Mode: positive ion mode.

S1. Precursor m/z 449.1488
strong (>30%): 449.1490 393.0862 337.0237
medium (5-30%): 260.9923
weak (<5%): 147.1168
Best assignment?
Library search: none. Candidate ion formulas, none certain: C19H31O8P2+ (100% of fragment height). Mass differences fit C4H8 to 393.0862. It comes off at 5.1 min.

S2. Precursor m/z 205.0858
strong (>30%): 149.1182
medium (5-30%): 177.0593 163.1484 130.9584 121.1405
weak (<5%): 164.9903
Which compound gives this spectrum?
Ion formula probably C12H13O3+. A better scan would help confirm this. Some main peaks are unassigned, so the spectrum may be mixed. It comes off at 5.3 min.

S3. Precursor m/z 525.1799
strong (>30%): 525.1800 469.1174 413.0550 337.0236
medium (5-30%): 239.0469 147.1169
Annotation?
Ion formula probably C25H35O8P2+. It comes off at 5.3 min.
Fragment ions: 147.1169: C11H15+; 239.0469: C11H12O4P+; 337.0236: C11H15O8P2+; 413.0550: C17H19O8P2+; 469.1174: C21H27O8P2+ (loss of C4H8); 525.1800: C25H35O8P2+ (precursor)
Candidates for C25H34O8P2 [M+H]+, with the chance of each: CC(C)(C)c1ccc(OP2(=O)OCC3(COP(=O)(Oc4ccccc4)OC3)CO2)c(C(C)(C)C)c1 (in silico), p=0.13; not listed, p=0.87

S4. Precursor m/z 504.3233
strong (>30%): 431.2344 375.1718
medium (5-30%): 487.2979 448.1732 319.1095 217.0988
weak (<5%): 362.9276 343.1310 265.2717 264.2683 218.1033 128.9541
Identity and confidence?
Ion formula probably C29H47NO4P+. It comes off at 5.4 min.
Fragment ions: 217.0988: C10H18O3P+; 319.1095: C17H20O4P+; 375.1718: C21H28O4P+; 431.2344: C25H36O4P+ (loss of C4H11N); 487.2979: C29H44O4P+ (loss of NH3)
Candidates for C29H43O4P [M+NH4]+, with the chance of each: CC(C)(C)c1cc2c(c(C(C)(C)C)c1)OP(=O)(O)Oc1c(cc(C(C)(C)C)cc1C(C)(C)C)C2, p=0.47; not listed, p=0.53

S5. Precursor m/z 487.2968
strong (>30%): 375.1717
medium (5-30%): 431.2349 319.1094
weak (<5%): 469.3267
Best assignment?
Tentatively CC(C)(C)c1cc2c(c(C(C)(C)C)c1)OP(=O)(O)Oc1c(cc(C(C)(C)C)cc1C(C)(C)C)C2 (C29H43O4P, [M+H]+). Likely class: Organic phosphoric acids and derivatives. It comes off at 5.4 min.
Fragment ions: 319.1094: C17H20O4P+; 375.1717: C21H28O4P+; 431.2349: C25H36O4P+ (loss of C4H8)
Candidates for C29H43O4P [M+H]+, with the chance of each: CC(C)(C)c1cc2c(c(C(C)(C)C)c1)OP(=O)(O)Oc1c(cc(C(C)(C)C)cc1C(C)(C)C)C2, p=0.52; CC(C)(C)c1ccc2c(C(C)(C)C)c1Cc1c(C(C)(C)C)ccc(c1C(C)(C)C)OP(=O)(O)O2, p=0.04; COP1(=O)Oc2c(cc(C(C)(C)C)cc2C(C)(C)C)-c2cc(C(C)(C)C)cc(C(C)(C)C)c2O1, p=0.04; CC(C)(C)c1cc2c(c(C(C)(C)C)c1)Cc1c(cc(C(C)(C)C)cc1C(C)(C)C)OP(=O)(O)O2, p=0.04; not listed, p=0.36

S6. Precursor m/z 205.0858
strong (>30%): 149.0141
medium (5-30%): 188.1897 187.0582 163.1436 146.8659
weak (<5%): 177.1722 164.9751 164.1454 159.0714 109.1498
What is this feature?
Ion formula probably C12H13O3+. A better scan would help confirm this. Some main peaks are unassigned, so the spectrum may be mixed. It comes off at 5.7 min.

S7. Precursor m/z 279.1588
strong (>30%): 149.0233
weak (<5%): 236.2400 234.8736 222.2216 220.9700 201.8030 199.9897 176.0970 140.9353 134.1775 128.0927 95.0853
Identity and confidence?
C16H23O4+; most likely C16H22O4 as [M+H]+. No structure assigned. Likely class: Benzene and substituted derivatives. It comes off at 5.9 min.
Fragment ions: 149.0233: C8H5O3+
Candidates for C16H22O4 [M+H]+, with the chance of each: Dibutyl phthalate, CCCCOC(=O)c1ccccc1C(=O)OCCCC, p=0.23; Diisobutyl phthalate, CC(C)COC(=O)c1ccccc1C(=O)OCC(C)C, p=0.09; Octyl hydrogen phthalate, CCCCCCCCOC(=O)c1ccccc1C(=O)O, p=0.06; not listed, p=0.62

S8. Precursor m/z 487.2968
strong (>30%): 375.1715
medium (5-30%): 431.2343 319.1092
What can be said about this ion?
Tentatively CC(C)(C)c1cc2c(c(C(C)(C)C)c1)OP(=O)(O)Oc1c(cc(C(C)(C)C)cc1C(C)(C)C)C2 (C29H43O4P, [M+H]+). It comes off at 5.9 min.
Fragment ions: 319.1092: C17H20O4P+; 375.1715: C21H28O4P+; 431.2343: C25H36O4P+ (loss of C4H8)
Candidates for C29H43O4P [M+H]+, with the chance of each: CC(C)(C)c1cc2c(c(C(C)(C)C)c1)OP(=O)(O)Oc1c(cc(C(C)(C)C)cc1C(C)(C)C)C2, p=0.53; CC(C)(C)c1ccc2c(C(C)(C)C)c1Cc1c(C(C)(C)C)ccc(c1C(C)(C)C)OP(=O)(O)O2, p=0.04; COP1(=O)Oc2c(cc(C(C)(C)C)cc2C(C)(C)C)-c2cc(C(C)(C)C)cc(C(C)(C)C)c2O1, p=0.04; CC(C)(C)c1cc2c(c(C(C)(C)C)c1)Cc1c(cc(C(C)(C)C)cc1C(C)(C)C)OP(=O)(O)O2, p=0.04; not listed, p=0.35

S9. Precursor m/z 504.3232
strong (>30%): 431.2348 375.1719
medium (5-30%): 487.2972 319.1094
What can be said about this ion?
Ion formula probably C29H47NO4P+. It comes off at 6.2 min.
Fragment ions: 319.1094: C17H20O4P+; 375.1719: C21H28O4P+; 431.2348: C25H36O4P+ (loss of C4H11N); 487.2972: C29H44O4P+ (loss of NH3)
Candidates for C29H43O4P [M+NH4]+, with the chance of each: CC(C)(C)c1cc2c(c(C(C)(C)C)c1)OP(=O)(O)Oc1c(cc(C(C)(C)C)cc1C(C)(C)C)C2, p=0.47; not listed, p=0.53

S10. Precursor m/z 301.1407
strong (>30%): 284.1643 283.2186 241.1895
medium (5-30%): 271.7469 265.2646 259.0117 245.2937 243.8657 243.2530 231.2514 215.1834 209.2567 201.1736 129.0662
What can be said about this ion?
Composition C16H22NaO4+; not identified further. Another ion of the same compound would help confirm this. Some main peaks are unassigned, so the spectrum may be mixed. It comes off at 6.5 min.

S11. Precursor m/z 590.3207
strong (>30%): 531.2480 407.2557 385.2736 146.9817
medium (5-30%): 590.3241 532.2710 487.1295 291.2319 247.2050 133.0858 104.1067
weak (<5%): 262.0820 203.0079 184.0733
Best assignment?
Probably LPC 22:6, C30H50NO7P, as [M+Na]+. It comes off at 6.5 min.
Fragment ions: 104.1067: C5H14NO+; 146.9817: C2H5NaO4P+; 247.2050: C17H27O+; 262.0820: C8H18NNaO5P+; 291.2319: C19H31O2+; 385.2736: C25H37O3+; 531.2480: C27H41NaO7P+ (loss of C3H9N); 590.3241: C30H50NNaO7P+ (precursor)

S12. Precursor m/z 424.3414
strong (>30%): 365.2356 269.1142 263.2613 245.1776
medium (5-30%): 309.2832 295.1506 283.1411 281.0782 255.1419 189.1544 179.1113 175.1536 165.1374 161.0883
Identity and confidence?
Ion formula probably C25H46NO4+. A better scan would help confirm this. It comes off at 6.7 min.

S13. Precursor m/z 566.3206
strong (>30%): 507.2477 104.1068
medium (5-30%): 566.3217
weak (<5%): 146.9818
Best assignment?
Probably LPC 20:4, C28H50NO7P, as [M+Na]+. It comes off at 6.8 min.
Fragment ions: 104.1068: C5H14NO+; 146.9818: C2H5NaO4P+; 507.2477: C25H41NaO7P+ (loss of C3H9N); 566.3217: C28H50NNaO7P+ (precursor)

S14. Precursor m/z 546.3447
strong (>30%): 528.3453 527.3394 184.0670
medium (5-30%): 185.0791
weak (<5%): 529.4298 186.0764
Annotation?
Ion formula probably C28H51NO7P+. The selected precursor is its M+2 isotope peak. It comes off at 6.8 min.

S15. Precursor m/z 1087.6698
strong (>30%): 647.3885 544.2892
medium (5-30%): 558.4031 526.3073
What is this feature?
Composition C56H101N2O14P2+; not identified further. A better scan would help confirm this. Some main peaks are unassigned, so the spectrum may be mixed. It comes off at 6.8 min.

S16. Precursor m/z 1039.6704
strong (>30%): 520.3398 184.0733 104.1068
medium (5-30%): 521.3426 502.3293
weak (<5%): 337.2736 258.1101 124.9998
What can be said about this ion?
Ion formula probably C52H101N2O14P2+. It comes off at 6.9 min.
Fragment ions: 104.1068: C5H14NO+; 184.0733: C5H15NO4P+; 502.3293: C26H49NO6P+

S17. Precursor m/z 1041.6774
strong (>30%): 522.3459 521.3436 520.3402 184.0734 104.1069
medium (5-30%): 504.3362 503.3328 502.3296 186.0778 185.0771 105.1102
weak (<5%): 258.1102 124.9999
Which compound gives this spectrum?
Ion formula probably C52H101N2O14P2+. The selected precursor is its M+2 isotope peak. It comes off at 6.9 min.

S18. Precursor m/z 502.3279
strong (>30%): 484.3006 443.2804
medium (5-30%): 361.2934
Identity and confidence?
Probably LPC O-18:4, C26H48NO6P, as [M+H]+. A better scan would help confirm this. It comes off at 6.9 min.
Fragment ions: 443.2804: C23H42NO5P+•

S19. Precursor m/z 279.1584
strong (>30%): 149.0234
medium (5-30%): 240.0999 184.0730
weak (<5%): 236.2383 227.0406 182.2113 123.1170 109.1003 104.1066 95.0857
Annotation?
[M+H]+ of C16H22O4; a weak lead is Dibutyl phthalate, CCCCOC(=O)c1ccccc1C(=O)OCCCC or something close to it. It comes off at 7.0 min.
Fragment ions: 149.0234: C8H5O3+
Candidates for C16H22O4 [M+H]+, with the chance of each: Dibutyl phthalate, CCCCOC(=O)c1ccccc1C(=O)OCCCC, p=0.51; Diisobutyl phthalate, CC(C)COC(=O)c1ccccc1C(=O)OCC(C)C, p=0.07; MEHP, CCCCC(CC)COC(=O)c1ccccc1C(=O)O, p=0.05; not listed, p=0.37

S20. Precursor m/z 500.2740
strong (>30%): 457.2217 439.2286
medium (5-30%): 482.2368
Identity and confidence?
Composition C23H44NNaO7P+; not identified further. A better scan would help confirm this. It comes off at 7.1 min.

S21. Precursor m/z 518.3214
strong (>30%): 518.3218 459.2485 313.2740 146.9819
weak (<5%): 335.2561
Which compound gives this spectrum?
A weak lead: LPC 16:0, C24H50NO7P, [M+Na]+. It comes off at 7.3 min.
Fragment ions: 146.9819: C2H5NaO4P+; 313.2740: C19H37O3+; 459.2485: C21H41NaO7P+ (loss of C3H9N); 518.3218: C24H50NNaO7P+ (precursor)

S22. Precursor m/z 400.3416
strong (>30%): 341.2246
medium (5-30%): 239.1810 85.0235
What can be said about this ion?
Ion formula probably C23H46NO4+. Some main peaks are unassigned, so the spectrum may be mixed. It comes off at 7.3 min.

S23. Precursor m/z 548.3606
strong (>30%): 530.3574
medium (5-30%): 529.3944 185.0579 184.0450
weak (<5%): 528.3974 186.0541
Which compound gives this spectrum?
Ion formula probably C28H53NO7P+. The selected precursor is its M+2 isotope peak. It comes off at 7.4 min.

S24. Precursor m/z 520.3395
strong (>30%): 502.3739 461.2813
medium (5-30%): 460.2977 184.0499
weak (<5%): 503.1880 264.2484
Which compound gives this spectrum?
Ion formula probably C26H51NO7P+. A better scan would help confirm this. Some main peaks are unassigned, so the spectrum may be mixed. It comes off at 7.4 min.

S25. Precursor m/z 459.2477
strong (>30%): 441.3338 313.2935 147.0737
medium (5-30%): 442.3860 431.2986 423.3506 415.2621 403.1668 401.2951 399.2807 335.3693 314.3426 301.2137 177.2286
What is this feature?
Ion formula probably C21H41NaO7P+. A better scan would help confirm this. Some main peaks are unassigned, so the spectrum may be mixed. It comes off at 7.5 min.

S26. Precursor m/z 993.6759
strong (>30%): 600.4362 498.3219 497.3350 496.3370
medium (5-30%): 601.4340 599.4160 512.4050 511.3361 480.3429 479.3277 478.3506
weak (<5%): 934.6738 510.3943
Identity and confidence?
Ion formula probably C48H101N2O14P2+. The selected precursor is its M+2 isotope peak. It comes off at 7.6 min.

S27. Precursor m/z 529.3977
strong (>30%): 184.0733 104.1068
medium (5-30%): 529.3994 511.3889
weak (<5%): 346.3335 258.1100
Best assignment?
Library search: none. Candidate ion formulas, none certain: C32H53N2O4+ (89% of fragment height); C25H58N2O7P+ (96% of fragment height). The first would be C32H52N2O4 as [M+H]+. Assuming C32H53N2O4+: main product ions: 511.3889 C32H51N2O3+, 104.1068 C5H14NO+. Mass differences fit H2O to 511.3889. It comes off at 7.8 min.

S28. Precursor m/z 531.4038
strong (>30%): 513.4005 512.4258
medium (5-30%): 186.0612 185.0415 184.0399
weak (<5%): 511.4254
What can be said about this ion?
Ion formula probably C33H55O5+. A better scan would help confirm this. It comes off at 7.8 min.

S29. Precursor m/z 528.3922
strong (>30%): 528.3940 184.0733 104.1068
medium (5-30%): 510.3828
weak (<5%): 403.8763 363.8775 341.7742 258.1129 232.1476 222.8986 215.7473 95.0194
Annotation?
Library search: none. No formula scored well. Mass differences fit H2O to 510.3828. Fragments with one fitting formula: 104.1068 C5H14NO+. Possible markers: 104.1068 (choline). It comes off at 7.8 min.

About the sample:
Sample origin: Homo sapiens
Instrument: LTQ Velos ETD
Method: LC-MS/MS lipidomics positive mode
Material: blood plasma
Clinical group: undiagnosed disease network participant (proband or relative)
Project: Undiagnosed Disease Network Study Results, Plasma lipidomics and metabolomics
